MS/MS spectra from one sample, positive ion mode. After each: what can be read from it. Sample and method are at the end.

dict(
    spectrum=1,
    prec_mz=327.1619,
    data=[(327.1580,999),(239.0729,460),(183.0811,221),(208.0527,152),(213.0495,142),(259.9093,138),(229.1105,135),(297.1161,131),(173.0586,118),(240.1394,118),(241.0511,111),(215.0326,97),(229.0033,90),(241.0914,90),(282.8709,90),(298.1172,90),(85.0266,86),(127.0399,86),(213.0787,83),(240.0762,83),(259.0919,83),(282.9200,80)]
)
Best ion formula, uncertain: C20H23O4+. A better scan would help confirm this. Retention 0.8 min.

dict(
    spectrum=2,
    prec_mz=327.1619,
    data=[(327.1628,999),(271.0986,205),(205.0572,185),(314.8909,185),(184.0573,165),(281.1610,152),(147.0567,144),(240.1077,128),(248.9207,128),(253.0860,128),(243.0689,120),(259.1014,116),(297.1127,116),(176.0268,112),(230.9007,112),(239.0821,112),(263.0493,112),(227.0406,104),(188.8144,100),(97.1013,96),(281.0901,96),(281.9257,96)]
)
Best ion formula, uncertain: C20H23O4+. A better scan would help confirm this. Retention 0.8 min.

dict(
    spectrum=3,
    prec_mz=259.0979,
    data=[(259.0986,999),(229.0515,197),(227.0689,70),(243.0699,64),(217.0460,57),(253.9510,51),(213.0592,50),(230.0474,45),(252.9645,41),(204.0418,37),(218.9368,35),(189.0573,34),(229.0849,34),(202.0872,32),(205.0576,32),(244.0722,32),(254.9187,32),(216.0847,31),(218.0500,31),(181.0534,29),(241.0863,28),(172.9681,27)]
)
Best ion formula, uncertain: C15H15O4+. Retention 0.9 min.

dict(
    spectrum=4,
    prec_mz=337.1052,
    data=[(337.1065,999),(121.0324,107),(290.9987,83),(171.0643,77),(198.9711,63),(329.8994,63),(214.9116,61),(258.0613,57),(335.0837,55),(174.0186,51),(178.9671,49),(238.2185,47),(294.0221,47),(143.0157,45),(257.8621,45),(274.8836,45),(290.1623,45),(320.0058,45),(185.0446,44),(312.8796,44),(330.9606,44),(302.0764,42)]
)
Best ion formula, uncertain: C18H18NaO5+. A better scan would help confirm this. Retention 0.9 min.

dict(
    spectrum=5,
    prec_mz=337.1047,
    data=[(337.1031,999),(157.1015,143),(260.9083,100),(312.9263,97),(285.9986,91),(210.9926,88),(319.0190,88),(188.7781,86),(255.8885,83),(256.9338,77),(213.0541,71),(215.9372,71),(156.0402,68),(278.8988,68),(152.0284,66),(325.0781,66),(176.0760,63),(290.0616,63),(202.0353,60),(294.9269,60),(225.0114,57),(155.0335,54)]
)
Best ion formula, uncertain: C18H18NaO5+. A better scan would help confirm this. Retention 1.0 min.

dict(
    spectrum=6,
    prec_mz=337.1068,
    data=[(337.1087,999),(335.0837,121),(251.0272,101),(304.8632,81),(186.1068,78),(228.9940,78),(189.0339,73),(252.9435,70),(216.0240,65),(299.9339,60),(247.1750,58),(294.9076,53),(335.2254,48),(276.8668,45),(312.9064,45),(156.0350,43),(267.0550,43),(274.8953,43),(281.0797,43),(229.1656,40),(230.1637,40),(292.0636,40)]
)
Best ion formula, uncertain: C18H18NaO5+. A better scan would help confirm this. Retention 1.0 min.

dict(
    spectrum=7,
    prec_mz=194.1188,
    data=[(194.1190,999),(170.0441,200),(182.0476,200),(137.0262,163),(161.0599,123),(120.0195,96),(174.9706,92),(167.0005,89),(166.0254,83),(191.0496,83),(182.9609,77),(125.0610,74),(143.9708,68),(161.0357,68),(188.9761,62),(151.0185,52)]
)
Best ion formula, uncertain: C11H16NO2+. A better scan would help confirm this. Retention 1.0 min.

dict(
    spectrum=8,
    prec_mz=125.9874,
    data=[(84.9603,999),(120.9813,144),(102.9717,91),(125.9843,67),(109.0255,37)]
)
Probably not a sample metabolite as such: calcium adduct ion, CaC3H4NO2+. Retention 1.0 min.

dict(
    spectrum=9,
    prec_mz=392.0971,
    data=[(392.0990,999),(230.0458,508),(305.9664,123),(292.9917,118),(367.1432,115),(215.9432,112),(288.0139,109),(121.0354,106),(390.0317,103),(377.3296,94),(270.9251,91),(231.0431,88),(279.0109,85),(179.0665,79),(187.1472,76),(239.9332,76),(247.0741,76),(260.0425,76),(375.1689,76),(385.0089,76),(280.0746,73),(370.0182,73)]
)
Best ion formula, uncertain: C16H19NNaO9+. A better scan would help confirm this. Retention 1.1 min.

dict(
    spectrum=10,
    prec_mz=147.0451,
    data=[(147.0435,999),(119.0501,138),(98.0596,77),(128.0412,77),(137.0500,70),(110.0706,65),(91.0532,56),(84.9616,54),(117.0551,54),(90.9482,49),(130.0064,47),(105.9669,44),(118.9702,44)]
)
Ion formula C9H7O2+; adduct and structure open. A better scan would help confirm this. Retention 1.1 min.

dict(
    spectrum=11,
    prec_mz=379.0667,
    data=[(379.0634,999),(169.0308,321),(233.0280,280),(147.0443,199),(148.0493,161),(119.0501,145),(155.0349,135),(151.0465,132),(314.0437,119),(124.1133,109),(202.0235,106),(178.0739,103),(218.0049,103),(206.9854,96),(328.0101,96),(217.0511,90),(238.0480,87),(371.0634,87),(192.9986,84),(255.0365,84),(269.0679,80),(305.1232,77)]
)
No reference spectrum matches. No confident formula. Precursor loses C2H8NO4P to 238.0480. Low-mass fragments fit 124.1133 C8H14N+. Retention 1.1 min.

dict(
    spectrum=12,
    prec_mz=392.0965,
    data=[(392.0979,999,"C16H19NNaO9+ precursor"),(230.0459,278,"C12H8NO4+"),(203.0561,140,"C8H11O6+"),(85.0266,103,"C2H6NaO2+"),(234.0726,100),(349.1643,79),(205.0544,74),(121.0302,61,"C7H5O2+"),(232.0462,58,"C8H10NO7+"),(254.1346,58),(308.1789,55),(330.2760,53),(372.8976,51),(358.0923,50),(175.0090,48,"C2H7O9+"),(226.0347,48),(303.0183,48),(129.0008,47),(346.0586,47),(190.0891,43),(321.9663,43),(128.0727,42)]
)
Likely formula C16H19NO9 ([M+Na]+, ion C16H19NNaO9+). A better scan would help confirm this. Retention 1.1 min.
Possible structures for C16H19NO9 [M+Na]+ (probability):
  O=C(O)CC1(OC2OC(CO)C(O)C(O)C2O)C(=O)Nc2ccccc21 0.13
  not listed 0.87

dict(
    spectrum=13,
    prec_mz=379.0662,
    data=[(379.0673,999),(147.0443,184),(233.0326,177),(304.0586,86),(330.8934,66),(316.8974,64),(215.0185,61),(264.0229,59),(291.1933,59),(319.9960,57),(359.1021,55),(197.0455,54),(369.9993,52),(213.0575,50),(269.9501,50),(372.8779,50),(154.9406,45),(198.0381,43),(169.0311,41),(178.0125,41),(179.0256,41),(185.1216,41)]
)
Best ion formula, uncertain: C15H16NaO10+. A better scan would help confirm this. Retention 1.1 min.

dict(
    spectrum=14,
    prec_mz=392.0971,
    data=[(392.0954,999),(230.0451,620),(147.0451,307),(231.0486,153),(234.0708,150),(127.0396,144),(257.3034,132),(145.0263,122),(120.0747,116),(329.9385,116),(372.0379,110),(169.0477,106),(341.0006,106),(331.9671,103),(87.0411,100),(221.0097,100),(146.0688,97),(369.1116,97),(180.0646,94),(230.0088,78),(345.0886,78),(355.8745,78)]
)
Ion formula C16H19NNaO9+; adduct and structure open. A better scan would help confirm this. Retention 1.1 min.

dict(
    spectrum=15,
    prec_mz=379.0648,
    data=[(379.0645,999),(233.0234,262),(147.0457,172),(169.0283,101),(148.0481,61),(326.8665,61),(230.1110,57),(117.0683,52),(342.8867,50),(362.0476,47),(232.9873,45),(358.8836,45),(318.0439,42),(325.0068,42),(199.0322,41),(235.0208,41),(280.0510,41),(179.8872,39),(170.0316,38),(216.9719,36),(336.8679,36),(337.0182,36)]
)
Best ion formula, uncertain: C15H16NaO10+. A better scan would help confirm this. Retention 1.1 min.

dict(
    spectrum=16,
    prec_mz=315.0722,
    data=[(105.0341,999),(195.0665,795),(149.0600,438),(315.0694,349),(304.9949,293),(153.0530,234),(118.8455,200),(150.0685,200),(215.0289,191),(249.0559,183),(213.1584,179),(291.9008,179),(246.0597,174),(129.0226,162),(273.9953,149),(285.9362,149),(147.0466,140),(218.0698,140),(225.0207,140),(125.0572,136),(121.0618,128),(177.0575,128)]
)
Best ion formula, uncertain: C14H11N4O5+. A better scan would help confirm this. Retention 1.1 min.

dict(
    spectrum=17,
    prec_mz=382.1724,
    data=[(220.1189,999),(90.0557,126,"C3H8NO2+"),(221.1202,108),(252.0760,102),(380.0612,85),(184.0976,84,"C9H14NO3+"),(147.0427,70),(205.0500,59,"C11H9O4+"),(223.0532,58,"C13H7N2O2+"),(295.0896,55),(148.0494,45),(222.1289,45),(276.0237,44),(303.0374,43),(220.0577,41,"C6H10N3O6+"),(267.1469,40),(279.0626,40),(160.0991,39),(202.1124,38),(380.2607,38),(180.0930,37),(137.0975,35)]
)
[M+H]+ of C16H23N5O6; a weak lead is Zeatin-o-glucoside, CC(=CCNc1ncnc2nc[nH]c12)COC1OC(CO)C(O)C(O)C1O or something close to it. A better scan would help confirm this. Retention 1.2 min.
Possible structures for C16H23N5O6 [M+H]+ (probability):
  Zeatin-o-glucoside, CC(=CCNc1ncnc2nc[nH]c12)COC1OC(CO)C(O)C(O)C1O 0.57
  zeatin-7-N-glucoside, CC(=CCNc1ncnc2ncn(C3OC(CO)C(O)C(O)C3O)c12)CO 0.04
  not listed 0.39

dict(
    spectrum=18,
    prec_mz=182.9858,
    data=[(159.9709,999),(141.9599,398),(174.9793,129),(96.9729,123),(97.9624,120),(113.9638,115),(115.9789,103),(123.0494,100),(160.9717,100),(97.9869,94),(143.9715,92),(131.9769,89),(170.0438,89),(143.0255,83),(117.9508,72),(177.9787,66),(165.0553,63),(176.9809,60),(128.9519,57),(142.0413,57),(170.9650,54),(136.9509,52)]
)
Reads as inorganic or metal-containing ion. Retention 1.2 min.

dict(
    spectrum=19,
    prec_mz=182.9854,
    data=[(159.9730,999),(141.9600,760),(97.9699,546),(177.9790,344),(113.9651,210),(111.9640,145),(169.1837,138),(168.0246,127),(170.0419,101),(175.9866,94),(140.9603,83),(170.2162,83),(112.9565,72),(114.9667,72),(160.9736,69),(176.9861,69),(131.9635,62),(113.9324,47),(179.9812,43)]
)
Reads as inorganic or metal-containing ion. Retention 1.3 min.

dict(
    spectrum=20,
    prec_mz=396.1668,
    data=[(234.1141,999,"C13H16NO3+"),(396.1668,773,"C19H26NO8+ precursor"),(232.0986,325,"C13H14NO3+"),(190.0881,228,"C11H12NO2+"),(394.1504,179),(189.0791,169),(235.1156,148),(175.0659,102),(216.1017,64,"C13H14NO2+"),(162.0882,48),(233.0999,45),(188.0702,30),(236.1200,29),(379.1053,29),(205.1033,23),(327.0197,22),(191.0968,21),(121.0459,21)]
)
Best ion formula, uncertain: C19H26NO8+. Retention 1.3 min.

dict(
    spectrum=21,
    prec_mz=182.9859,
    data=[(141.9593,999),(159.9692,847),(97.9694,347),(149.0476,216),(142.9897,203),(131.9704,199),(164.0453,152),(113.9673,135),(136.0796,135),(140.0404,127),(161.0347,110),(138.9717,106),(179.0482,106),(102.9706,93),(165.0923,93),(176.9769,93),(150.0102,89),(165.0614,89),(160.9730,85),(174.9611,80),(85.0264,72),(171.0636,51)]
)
Reads as inorganic or metal-containing ion. A better scan would help confirm this. Retention 1.3 min.

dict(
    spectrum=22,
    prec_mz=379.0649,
    data=[(379.0665,999,"C15H16NaO10+ precursor"),(147.0452,394,"C9H7O2+"),(233.0295,309),(199.0606,120,"C9H11O5+"),(169.0270,100,"C9H6NaO2+"),(362.2521,51),(155.0723,50,"C8H11O3+"),(215.0166,46,"C6H8NaO7+"),(234.0297,40),(175.0108,27,"C2H7O9+"),(344.2444,27),(97.0274,27,"C3H6NaO2+"),(180.1083,26),(148.0428,24),(291.0294,22),(377.1255,22),(173.1365,21),(187.0204,21),(264.0404,20),(338.0714,20),(119.0506,19,"C8H7O+"),(147.1225,19)]
)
Likely formula C15H16O10 ([M+Na]+, ion C15H16NaO10+). A better scan would help confirm this. Retention 1.3 min.
Possible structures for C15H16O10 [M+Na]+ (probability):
  Coumaroyl + C6H9O8, O=C(C=Cc1ccc(O)cc1)OC(C(=O)O)C(O)C(O)C(O)C(=O)O 0.16
  not listed 0.84

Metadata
Organism or sample type: Citrus sinensis
Acquired on: maXis 4G
Preparation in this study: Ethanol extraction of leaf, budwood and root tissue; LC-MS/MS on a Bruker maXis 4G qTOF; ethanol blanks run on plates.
Material: Roots
Genotype: rootstock Swingle
Extract: ethanol
Health: Sick
Strain: Hamlin scion
Disease rating: 3.5
Setting: orchard grove
Title: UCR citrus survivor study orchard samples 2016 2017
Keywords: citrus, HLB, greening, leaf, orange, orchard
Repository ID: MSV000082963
